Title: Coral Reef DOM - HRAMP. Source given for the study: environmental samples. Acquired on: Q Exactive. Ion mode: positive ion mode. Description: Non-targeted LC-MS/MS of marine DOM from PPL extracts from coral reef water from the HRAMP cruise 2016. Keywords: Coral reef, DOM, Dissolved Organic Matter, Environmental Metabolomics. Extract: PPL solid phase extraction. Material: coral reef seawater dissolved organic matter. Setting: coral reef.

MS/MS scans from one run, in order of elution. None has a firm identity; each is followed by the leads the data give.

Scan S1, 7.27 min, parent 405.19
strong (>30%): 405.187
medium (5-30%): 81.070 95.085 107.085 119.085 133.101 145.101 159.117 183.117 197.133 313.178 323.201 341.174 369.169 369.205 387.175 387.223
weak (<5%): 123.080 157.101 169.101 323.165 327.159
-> Fragments with one fitting formula: 145.101 C11H13+, 119.085 C9H11+, 107.085 C8H11+, 95.085 C7H11+, 81.070 C6H9+. Formula: undetermined. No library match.

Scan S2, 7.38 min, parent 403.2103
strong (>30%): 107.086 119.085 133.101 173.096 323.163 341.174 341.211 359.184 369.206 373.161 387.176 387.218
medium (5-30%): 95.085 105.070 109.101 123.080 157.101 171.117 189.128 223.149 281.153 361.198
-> Fragments with one fitting formula: 171.117 C13H15+, 133.101 C10H13+, 119.085 C9H11+, 107.086 C8H11+, 95.085 C7H11+. Formula: undetermined. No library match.

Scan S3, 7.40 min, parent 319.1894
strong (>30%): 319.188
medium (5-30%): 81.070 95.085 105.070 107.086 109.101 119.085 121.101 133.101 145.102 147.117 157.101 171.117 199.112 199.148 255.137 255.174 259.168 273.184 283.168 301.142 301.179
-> Fragments with one fitting formula: 171.117 C13H15+, 147.117 C11H15+, 145.102 C11H13+, 119.085 C9H11+, 109.101 C8H13+. Formula: undetermined. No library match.

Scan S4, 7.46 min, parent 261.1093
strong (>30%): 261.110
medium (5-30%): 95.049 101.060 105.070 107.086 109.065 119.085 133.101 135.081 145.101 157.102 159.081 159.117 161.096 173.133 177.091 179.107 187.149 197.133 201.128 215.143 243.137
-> Fragments with one fitting formula: 159.117 C12H15+, 135.081 C9H11O+, 133.101 C10H13+, 107.086 C8H11+, 101.060 C5H9O2+. Formula: undetermined. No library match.

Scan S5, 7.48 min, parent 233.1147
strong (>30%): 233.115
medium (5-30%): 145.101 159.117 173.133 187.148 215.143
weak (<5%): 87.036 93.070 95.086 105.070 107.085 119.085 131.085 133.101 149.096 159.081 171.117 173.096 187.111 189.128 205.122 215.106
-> Fragments with one fitting formula: 133.101 C10H13+, 119.085 C9H11+, 107.085 C8H11+, 105.070 C8H9+, 95.086 C7H11+. Formula: undetermined. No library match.

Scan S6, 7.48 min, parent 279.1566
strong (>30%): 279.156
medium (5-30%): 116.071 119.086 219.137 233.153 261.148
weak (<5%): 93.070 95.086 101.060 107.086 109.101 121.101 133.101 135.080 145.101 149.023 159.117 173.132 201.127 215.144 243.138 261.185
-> Fragments with one fitting formula: 116.071 C5H10NO2+, 109.101 C8H13+, 107.086 C8H11+, 101.060 C5H9O2+, 95.086 C7H11+. Formula: undetermined. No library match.

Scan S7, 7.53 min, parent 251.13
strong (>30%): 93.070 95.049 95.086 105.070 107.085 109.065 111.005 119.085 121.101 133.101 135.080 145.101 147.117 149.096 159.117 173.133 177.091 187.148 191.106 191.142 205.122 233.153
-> Fragments with one fitting formula: 159.117 C12H15+, 147.117 C11H15+, 145.101 C11H13+, 121.101 C9H13+, 107.085 C8H11+. Formula: undetermined. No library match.

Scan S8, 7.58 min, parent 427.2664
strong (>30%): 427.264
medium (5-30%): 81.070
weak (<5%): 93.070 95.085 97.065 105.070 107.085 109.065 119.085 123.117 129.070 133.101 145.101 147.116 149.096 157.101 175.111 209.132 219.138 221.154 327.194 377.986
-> Fragments with one fitting formula: 149.096 C10H13O+, 145.101 C11H13+, 119.085 C9H11+, 105.070 C8H9+, 81.070 C6H9+. Formula: undetermined. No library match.

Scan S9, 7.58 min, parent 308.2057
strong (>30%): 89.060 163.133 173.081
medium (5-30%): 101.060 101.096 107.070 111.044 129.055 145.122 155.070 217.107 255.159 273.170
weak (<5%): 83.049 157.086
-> Fragments with one fitting formula: 163.133 C8H19O3+, 145.122 C8H17O2+, 107.070 C4H11O3+, 101.060 C5H9O2+, 89.060 C4H9O2+. Possible markers: 89.060 (polyethylene glycol unit). Formula: undetermined. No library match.

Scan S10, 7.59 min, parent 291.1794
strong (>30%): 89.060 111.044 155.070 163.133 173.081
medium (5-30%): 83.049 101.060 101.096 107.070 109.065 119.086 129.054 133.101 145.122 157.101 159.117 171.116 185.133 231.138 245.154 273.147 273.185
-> Fragments with one fitting formula: 173.081 C8H13O4+, 163.133 C8H19O3+, 145.122 C8H17O2+, 107.070 C4H11O3+, 89.060 C4H9O2+. Possible markers: 89.060 (polyethylene glycol unit). Formula: undetermined. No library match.

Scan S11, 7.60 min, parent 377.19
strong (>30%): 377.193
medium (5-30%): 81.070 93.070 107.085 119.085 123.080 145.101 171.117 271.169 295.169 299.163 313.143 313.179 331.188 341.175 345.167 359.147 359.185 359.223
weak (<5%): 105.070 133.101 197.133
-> Fragments with one fitting formula: 171.117 C13H15+, 145.101 C11H13+, 119.085 C9H11+, 93.070 C7H9+, 81.070 C6H9+. Formula: undetermined. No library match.

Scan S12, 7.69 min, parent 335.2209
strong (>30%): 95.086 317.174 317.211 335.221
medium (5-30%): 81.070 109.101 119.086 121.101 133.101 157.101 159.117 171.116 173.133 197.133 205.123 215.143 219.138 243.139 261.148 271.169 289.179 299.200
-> Fragments with one fitting formula: 173.133 C13H17+, 159.117 C12H15+, 133.101 C10H13+, 119.086 C9H11+, 95.086 C7H11+. Formula: undetermined. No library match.

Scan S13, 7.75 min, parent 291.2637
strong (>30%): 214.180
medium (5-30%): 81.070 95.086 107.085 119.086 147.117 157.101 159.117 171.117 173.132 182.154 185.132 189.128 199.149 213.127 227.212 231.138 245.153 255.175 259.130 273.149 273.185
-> Fragments with one fitting formula: 81.070 C6H9+. Formula: undetermined. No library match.

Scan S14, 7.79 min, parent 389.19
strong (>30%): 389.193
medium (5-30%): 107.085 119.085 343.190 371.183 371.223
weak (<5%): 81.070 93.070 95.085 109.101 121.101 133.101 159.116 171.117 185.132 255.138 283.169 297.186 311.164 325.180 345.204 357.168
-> Fragments with one fitting formula: 159.116 C12H15+, 119.085 C9H11+, 107.085 C8H11+, 95.085 C7H11+, 93.070 C7H9+. Formula: undetermined. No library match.

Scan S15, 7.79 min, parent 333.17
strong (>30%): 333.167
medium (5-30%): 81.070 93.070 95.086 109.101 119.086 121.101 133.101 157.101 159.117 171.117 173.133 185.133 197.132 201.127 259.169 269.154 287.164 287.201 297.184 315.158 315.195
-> Fragments with one fitting formula: 171.117 C13H15+, 133.101 C10H13+, 121.101 C9H13+, 109.101 C8H13+, 81.070 C6H9+. Formula: undetermined. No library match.

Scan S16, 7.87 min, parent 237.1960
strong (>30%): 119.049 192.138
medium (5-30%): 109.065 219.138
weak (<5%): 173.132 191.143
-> Fragments with one fitting formula: 109.065 C7H9O+. Formula: undetermined. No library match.

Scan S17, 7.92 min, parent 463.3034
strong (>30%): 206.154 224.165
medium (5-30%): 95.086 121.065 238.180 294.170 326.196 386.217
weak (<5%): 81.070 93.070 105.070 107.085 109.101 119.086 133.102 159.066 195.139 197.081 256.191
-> Fragments with one fitting formula: 121.065 C8H9O+, 95.086 C7H11+. Formula: undetermined. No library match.

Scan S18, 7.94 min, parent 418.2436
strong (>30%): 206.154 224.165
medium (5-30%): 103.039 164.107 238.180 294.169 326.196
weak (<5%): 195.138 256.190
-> Fragments with one fitting formula: 164.107 C10H14NO+, 103.039 C4H7O3+. Formula: undetermined. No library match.

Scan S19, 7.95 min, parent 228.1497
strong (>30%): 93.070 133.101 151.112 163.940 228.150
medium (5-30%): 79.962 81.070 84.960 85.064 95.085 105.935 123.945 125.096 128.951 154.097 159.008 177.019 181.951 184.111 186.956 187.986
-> Fragments with one fitting formula: 151.112 C10H15O+, 133.101 C10H13+, 95.085 C7H11+, 93.070 C7H9+, 81.070 C6H9+. Formula: undetermined. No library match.

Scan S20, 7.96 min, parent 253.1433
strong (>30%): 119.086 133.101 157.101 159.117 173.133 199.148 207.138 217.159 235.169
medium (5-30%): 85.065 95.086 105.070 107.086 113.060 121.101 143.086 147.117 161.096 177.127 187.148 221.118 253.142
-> Fragments with one fitting formula: 173.133 C13H17+, 159.117 C12H15+, 147.117 C11H15+, 133.101 C10H13+, 119.086 C9H11+. Formula: undetermined. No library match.

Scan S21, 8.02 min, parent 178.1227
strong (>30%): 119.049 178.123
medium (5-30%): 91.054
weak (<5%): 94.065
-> Fragments with one fitting formula: 91.054 C7H7+. Possible markers: 91.054 (benzyl or tropylium). Formula: undetermined. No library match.

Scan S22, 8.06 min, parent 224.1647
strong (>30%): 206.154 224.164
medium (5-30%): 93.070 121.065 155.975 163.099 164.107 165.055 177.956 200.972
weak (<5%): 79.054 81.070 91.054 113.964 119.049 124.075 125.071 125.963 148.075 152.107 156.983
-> Fragments with one fitting formula: 164.107 C10H14NO+, 152.107 C9H14NO+, 121.065 C8H9O+, 93.070 C7H9+, 91.054 C7H7+. Formula: undetermined. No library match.
